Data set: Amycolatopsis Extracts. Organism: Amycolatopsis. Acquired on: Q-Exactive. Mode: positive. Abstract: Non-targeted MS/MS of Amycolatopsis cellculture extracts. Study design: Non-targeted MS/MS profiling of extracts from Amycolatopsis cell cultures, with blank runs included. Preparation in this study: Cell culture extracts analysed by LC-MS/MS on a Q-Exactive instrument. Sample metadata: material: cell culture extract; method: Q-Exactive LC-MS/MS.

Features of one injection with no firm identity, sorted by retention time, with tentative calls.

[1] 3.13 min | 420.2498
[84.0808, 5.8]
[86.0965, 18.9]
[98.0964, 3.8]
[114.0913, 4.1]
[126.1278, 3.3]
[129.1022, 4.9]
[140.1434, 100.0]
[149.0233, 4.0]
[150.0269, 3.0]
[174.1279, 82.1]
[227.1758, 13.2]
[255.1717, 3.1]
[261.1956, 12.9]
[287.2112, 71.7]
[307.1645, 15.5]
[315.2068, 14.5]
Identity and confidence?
Formula candidates: C22H34N3O5+, score 0.50. If right, neutral C22H33N3O5, [M+H]+. Under C22H34N3O5+: fragments: 315.2068 C19H27N2O2+, 307.1645 C16H23N2O4+, 287.2112 C18H27N2O+, 261.1956 C16H25N2O+, 227.1758 C12H23N2O2+, 174.1279 C12H16N+, 140.1434 C9H18N+, 129.1022 C6H13N2O+, 114.0913 C6H12NO+, 86.0965 C5H12N+, 84.0808 C5H10N+.

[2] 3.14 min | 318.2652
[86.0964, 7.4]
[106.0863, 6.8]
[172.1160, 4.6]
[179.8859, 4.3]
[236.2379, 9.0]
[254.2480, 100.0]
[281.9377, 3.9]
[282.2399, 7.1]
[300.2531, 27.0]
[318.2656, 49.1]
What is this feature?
Tentative composition C17H36NO4+. This scan alone may not settle the call. Estimated probability 0.60.
Fragment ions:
  236.2379 = C16H30N+ (loss of CH6O4)
  254.2480 = C16H32NO+ (loss of CH2O2 + H2O)
  300.2531 = C17H34NO3+ (loss of H2O)
  318.2656 = precursor

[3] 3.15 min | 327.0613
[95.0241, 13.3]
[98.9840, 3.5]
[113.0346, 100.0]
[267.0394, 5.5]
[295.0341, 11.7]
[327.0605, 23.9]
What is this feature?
Formula candidates: C16H11N2O6+, score 0.82. If right, neutral C16H10N2O6, [M+H]+. Under C16H11N2O6+: assigned ions: 113.0346 C4H5N2O2+, 95.0241 C4H3N2O+. Losses from the precursor: CH4O to 295.0341.

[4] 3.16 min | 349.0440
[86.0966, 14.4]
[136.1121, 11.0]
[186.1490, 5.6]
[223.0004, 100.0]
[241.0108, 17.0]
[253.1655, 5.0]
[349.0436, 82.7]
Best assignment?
Formula candidates: C12H14ClN2O8+, score 0.27; C11H14N2O9P+, score 0.19; C13H14KN2O7+, score 0.10. Low-mass fragments fit 136.1121 C9H14N+, 86.0966 C5H12N+.

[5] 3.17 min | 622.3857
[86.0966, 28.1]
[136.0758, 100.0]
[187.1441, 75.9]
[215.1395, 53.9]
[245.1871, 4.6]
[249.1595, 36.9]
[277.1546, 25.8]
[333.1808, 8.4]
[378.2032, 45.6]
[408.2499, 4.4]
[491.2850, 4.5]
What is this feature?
Formula candidates: C36H52N3O6+, score 0.25. Low-mass fragments fit 136.0758 C8H10NO+, 86.0966 C5H12N+.

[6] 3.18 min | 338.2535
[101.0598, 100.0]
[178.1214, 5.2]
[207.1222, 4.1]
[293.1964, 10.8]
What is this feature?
Tentative composition C16H36NO6+. Estimated probability 0.75.
Fragment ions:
  101.0598 = C5H9O2+
  207.1222 = C9H19O5+
  293.1964 = C14H29O6+ (loss of C2H7N)

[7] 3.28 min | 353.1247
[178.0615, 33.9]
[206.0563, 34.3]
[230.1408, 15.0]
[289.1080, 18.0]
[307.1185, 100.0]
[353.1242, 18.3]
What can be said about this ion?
C18H17N4O4+; most likely C18H16N4O4 as [M+H]+. No structure assigned. Estimated probability 0.89.
Fragment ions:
  178.0615 = C8H8N3O2+
  206.0563 = C9H8N3O3+
  289.1080 = C17H13N4O+ (loss of CH2O2 + H2O)
  307.1185 = C17H15N4O2+ (loss of CH2O2)
  353.1242 = precursor

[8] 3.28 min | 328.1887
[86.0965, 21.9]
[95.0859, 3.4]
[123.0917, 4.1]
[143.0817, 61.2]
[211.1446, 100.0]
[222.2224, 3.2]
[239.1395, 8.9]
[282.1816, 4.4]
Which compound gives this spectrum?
Tentative composition C15H26N3O5+. Estimated probability 0.73.
Fragment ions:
  86.0965 = C5H12N+
  123.0917 = C7H11N2+
  143.0817 = C6H11N2O2+
  211.1446 = C11H19N2O2+
  239.1395 = C12H19N2O3+ (loss of C3H7NO2)
  282.1816 = C14H24N3O3+ (loss of CH2O2)

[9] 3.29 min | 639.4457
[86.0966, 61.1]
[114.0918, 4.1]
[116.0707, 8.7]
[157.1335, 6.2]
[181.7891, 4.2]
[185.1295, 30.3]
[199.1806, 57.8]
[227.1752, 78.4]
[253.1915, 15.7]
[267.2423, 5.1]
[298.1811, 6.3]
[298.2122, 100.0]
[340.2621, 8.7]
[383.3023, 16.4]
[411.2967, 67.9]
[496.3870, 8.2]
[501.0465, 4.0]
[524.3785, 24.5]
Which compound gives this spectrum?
Low-mass fragments fit 116.0707 C5H10NO2+, 86.0966 C5H12N+.

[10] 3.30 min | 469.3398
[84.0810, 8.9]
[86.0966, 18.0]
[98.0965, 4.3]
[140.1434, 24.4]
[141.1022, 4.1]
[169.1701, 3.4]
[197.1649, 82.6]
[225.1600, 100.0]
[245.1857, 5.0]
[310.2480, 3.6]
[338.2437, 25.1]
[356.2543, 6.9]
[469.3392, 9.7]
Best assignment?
Formula candidates: C24H45N4O5+, score 0.10. Low-mass fragments fit 140.1434 C9H18N+, 86.0966 C5H12N+, 84.0810 C5H10N+.

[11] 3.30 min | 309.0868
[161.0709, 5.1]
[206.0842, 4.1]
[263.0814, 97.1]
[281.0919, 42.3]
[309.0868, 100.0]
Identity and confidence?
Likely Flazin, O=C(O)c1cc2c([nH]c3ccccc32)c(-c2ccc(CO)o2)n1 (C17H12N2O4, [M+H]+). Estimated probability 0.76.
Fragment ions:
  161.0709 = C9H9N2O+
  263.0814 = C16H11N2O2+ (loss of CH2O2)
  281.0919 = C16H13N2O3+ (loss of CO)
  309.0868 = precursor
Chance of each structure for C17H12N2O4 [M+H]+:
  Flazin, O=C(O)c1cc2c([nH]c3ccccc32)c(-c2ccc(CO)o2)n1: 0.76
  none of these: 0.24

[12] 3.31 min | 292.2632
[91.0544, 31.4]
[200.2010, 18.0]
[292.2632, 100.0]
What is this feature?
C19H34NO+; most likely C19H33NO as [M+H]+. No structure assigned. Likely class: Benzene and substituted derivatives. Estimated probability 0.85.
Fragment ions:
  91.0544 = C7H7+
  200.2010 = C12H26NO+ (loss of C7H8)
  292.2632 = precursor
Chance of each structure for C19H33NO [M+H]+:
  12-(benzylamino)dodecan-1-ol, OCCCCCCCCCCCCNCc1ccccc1: 0.20
  none of these: 0.80

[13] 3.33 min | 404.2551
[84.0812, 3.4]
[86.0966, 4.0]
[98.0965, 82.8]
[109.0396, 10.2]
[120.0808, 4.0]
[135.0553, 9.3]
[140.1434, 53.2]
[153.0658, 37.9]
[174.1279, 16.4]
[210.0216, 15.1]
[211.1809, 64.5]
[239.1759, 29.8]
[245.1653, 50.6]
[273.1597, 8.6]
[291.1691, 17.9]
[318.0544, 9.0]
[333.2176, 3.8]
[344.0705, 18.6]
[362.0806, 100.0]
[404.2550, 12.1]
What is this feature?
Low-mass fragments fit 174.1279 C12H16N+, 140.1434 C9H18N+, 109.0396 C5H5N2O+, 98.0965 C6H12N+.

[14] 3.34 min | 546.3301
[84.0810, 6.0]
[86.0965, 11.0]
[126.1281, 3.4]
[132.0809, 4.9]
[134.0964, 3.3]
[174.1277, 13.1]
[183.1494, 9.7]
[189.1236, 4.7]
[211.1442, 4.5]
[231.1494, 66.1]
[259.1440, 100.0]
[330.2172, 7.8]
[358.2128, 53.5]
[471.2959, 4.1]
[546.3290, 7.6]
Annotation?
Low-mass fragments fit 174.1277 C12H16N+, 86.0965 C5H12N+, 84.0810 C5H10N+.

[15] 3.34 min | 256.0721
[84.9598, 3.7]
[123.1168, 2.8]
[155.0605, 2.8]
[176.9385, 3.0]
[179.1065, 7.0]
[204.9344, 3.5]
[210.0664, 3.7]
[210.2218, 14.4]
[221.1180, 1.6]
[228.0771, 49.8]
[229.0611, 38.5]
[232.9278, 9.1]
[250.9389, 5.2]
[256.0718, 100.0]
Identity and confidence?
C13H10N3O3+; most likely C13H9N3O3 as [M+H]+. No structure assigned. This scan alone may not settle the call. Estimated probability 0.88.
Fragment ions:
  155.0605 = C10H7N2+
  210.0664 = C12H8N3O+ (loss of CH2O2)
  228.0771 = C12H10N3O2+ (loss of CO)
  229.0611 = C12H9N2O3+ (loss of HCN)
  256.0718 = precursor
Chance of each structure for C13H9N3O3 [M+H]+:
  1-carbamoyl-9H-pyrido[3,4-b]indole-3-carboxylic acid, NC(=O)c1nc(C(=O)O)cc2c1[nH]c1ccccc12: 0.44
  none of these: 0.56

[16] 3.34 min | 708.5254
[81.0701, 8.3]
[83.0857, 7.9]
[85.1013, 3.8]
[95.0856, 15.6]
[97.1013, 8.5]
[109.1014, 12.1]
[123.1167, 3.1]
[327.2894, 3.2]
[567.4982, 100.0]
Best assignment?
Formula candidates: C37H74NO11+, score 0.74. If right, neutral C37H70O11, [M+NH4]+. Under C37H74NO11+: fragment formulas: 567.4982 C35H67O5+, 109.1014 C8H13+, 97.1013 C7H13+, 95.0856 C7H11+, 83.0857 C6H11+, 81.0701 C6H9+.
